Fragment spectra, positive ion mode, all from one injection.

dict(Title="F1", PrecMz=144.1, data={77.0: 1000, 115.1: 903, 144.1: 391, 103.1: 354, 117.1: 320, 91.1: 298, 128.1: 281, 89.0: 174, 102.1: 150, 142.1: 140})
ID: Ion formula probably C7H14NS+. A better scan would help confirm this. RT = 0.8 min

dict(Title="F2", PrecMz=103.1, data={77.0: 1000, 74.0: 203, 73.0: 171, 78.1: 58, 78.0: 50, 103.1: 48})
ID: C5H11S+; most likely C5H10S as [M+H]+. No structure assigned. RT = 0.8 min.
Possible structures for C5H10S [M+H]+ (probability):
- Cyclopentanethiol, SC1CCCC1 (21%)
- none of these (79%)

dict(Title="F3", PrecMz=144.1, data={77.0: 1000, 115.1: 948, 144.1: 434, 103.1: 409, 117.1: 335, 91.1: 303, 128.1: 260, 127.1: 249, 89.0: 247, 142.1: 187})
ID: Ion formula probably C7H14NS+. A better scan would help confirm this. RT = 0.8 min

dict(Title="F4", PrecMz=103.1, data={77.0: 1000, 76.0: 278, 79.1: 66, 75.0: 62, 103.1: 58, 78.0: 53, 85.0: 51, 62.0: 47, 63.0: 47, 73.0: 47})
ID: C5H11S+; most likely C5H10S as [M+H]+. No structure assigned. RT = 0.8 min

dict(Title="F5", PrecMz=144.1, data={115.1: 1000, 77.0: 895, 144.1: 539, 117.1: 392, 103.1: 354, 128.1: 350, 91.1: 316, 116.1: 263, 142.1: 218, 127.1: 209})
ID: Ion formula probably C7H14NS+. A better scan would help confirm this. RT = 0.8 min

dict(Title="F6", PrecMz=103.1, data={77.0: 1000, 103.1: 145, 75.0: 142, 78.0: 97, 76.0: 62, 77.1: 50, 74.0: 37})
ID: C5H11S+; most likely C5H10S as [M+H]+. No structure assigned. RT = 0.8 min.
Possible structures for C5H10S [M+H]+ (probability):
- Cyclopentanethiol, SC1CCCC1 (22%)
- C#CS(C)(C)C (3%)
- none of these (75%)

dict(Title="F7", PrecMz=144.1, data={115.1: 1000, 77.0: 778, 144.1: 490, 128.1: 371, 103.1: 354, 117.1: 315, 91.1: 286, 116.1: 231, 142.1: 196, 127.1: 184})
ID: Ion formula probably C7H14NS+. A better scan would help confirm this. RT = 0.8 min

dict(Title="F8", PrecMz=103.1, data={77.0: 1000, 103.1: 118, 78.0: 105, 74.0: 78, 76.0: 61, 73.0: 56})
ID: C5H11S+; most likely C5H10S as [M+H]+. No structure assigned. RT = 0.8 min.
Possible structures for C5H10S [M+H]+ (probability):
- Cyclopentanethiol, SC1CCCC1 (22%)
- C#CS(C)(C)C (3%)
- none of these (75%)

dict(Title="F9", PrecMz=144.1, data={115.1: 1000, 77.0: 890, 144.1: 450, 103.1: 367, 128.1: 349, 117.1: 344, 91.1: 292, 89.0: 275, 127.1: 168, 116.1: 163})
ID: Ion formula probably C7H14NS+. A better scan would help confirm this. RT = 0.9 min

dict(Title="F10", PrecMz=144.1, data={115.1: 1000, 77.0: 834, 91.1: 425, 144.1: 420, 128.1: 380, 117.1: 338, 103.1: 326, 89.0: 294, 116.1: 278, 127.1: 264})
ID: Ion formula probably C7H14NS+. A better scan would help confirm this. RT = 0.9 min

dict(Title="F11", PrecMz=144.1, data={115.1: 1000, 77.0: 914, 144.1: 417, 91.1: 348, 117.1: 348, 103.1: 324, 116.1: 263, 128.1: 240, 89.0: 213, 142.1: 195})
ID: Ion formula probably C7H14NS+. A better scan would help confirm this. RT = 0.9 min

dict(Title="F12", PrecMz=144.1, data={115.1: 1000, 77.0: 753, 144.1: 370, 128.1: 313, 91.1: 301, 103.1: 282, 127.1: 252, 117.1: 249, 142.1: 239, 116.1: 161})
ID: Ion formula probably C7H14NS+. A better scan would help confirm this. RT = 0.9 min

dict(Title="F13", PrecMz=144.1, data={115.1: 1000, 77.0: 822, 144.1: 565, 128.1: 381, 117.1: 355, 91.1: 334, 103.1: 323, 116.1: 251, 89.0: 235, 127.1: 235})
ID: Ion formula probably C7H14NS+. A better scan would help confirm this. RT = 0.9 min

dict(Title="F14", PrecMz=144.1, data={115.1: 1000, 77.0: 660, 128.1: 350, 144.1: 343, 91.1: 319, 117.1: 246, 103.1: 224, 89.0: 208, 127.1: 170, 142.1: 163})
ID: Ion formula probably C7H14NS+. A better scan would help confirm this. RT = 0.9 min

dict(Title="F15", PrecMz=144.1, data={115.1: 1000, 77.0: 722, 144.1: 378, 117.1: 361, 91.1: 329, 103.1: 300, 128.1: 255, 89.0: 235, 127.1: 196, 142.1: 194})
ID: Ion formula probably C7H14NS+. A better scan would help confirm this. RT = 1.0 min

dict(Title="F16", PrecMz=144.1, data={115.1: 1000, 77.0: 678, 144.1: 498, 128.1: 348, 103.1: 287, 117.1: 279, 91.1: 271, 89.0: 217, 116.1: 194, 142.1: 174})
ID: Ion formula probably C7H14NS+. A better scan would help confirm this. RT = 1.0 min

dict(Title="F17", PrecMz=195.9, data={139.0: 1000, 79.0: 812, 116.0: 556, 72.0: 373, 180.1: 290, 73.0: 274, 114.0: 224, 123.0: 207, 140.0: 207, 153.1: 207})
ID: Reads as inorganic or metal-containing ion. A better scan would help confirm this. RT = 3.8 min

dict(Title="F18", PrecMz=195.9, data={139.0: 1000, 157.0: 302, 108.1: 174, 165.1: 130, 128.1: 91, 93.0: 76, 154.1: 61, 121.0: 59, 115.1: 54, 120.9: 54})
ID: Reads as inorganic or metal-containing ion. RT = 4.0 min

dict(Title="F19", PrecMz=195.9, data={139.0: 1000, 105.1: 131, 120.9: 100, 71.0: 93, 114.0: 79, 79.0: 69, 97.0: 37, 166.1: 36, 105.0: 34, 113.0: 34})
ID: Reads as inorganic or metal-containing ion. RT = 4.7 min

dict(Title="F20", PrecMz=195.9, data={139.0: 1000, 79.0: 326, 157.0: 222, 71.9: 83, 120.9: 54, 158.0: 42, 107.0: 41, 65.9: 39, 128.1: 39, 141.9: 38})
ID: Reads as inorganic or metal-containing ion. RT = 4.7 min

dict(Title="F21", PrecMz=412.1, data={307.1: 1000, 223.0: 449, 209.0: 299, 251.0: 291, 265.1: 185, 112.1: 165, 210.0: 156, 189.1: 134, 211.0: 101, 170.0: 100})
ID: Likely iron adduct ion: FeC15H34NO6S+. RT = 5.2 min

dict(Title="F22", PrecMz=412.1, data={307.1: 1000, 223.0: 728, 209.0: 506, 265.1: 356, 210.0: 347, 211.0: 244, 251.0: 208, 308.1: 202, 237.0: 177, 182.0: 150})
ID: Likely iron adduct ion: FeC15H34NO6S+. RT = 5.2 min

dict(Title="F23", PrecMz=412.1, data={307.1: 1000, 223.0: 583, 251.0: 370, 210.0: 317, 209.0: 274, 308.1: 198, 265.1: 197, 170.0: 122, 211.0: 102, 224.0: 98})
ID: Likely iron adduct ion: FeC15H34NO6S+. RT = 5.2 min

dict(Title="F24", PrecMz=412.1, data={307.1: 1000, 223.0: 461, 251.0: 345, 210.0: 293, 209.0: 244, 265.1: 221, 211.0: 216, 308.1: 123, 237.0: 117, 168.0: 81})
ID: Likely iron adduct ion: FeC15H34NO6S+. RT = 5.2 min

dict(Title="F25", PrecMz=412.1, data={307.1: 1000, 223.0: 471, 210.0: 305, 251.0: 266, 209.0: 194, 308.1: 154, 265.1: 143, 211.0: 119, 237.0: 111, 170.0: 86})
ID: Likely iron adduct ion: FeC15H34NO6S+. RT = 5.3 min

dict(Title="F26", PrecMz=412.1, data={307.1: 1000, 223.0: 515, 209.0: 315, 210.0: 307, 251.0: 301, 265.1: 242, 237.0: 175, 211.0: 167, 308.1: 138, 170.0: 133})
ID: Likely iron adduct ion: FeC15H34NO6S+. RT = 5.3 min

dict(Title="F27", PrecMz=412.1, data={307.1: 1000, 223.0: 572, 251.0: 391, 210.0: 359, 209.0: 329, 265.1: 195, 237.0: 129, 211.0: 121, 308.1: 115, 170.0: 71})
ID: Likely iron adduct ion: FeC15H34NO6S+. RT = 5.3 min

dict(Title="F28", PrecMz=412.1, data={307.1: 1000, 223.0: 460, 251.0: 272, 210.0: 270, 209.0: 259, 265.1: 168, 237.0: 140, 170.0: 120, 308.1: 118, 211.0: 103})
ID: Likely iron adduct ion: FeC15H34NO6S+. RT = 5.3 min

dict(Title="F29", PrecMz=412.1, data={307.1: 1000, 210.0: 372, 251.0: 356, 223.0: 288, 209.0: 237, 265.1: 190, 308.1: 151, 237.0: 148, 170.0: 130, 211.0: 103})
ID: Likely iron adduct ion: FeC15H34NO6S+. RT = 5.3 min

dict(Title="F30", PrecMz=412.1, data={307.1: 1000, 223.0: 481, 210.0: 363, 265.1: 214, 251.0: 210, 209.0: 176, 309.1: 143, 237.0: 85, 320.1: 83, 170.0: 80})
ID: Likely iron adduct ion: FeC15H34NO6S+. RT = 5.3 min

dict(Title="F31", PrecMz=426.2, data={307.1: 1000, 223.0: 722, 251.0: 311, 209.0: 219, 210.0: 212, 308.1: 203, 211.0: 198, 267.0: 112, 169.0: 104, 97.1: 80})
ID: Likely iron adduct ion: FeC16H36NO6S+. RT = 5.7 min

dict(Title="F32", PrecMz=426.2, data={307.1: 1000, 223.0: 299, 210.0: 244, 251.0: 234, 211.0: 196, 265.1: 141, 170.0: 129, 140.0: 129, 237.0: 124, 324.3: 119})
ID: Likely iron adduct ion: FeC16H36NO6S+. RT = 5.7 min

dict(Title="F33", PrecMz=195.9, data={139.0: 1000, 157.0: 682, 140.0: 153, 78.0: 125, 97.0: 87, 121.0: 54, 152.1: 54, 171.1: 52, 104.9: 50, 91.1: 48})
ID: Reads as inorganic or metal-containing ion. RT = 5.9 min

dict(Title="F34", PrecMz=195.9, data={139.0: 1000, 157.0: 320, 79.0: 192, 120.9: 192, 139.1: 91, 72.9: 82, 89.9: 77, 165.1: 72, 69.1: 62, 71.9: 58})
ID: Reads as inorganic or metal-containing ion. RT = 5.9 min
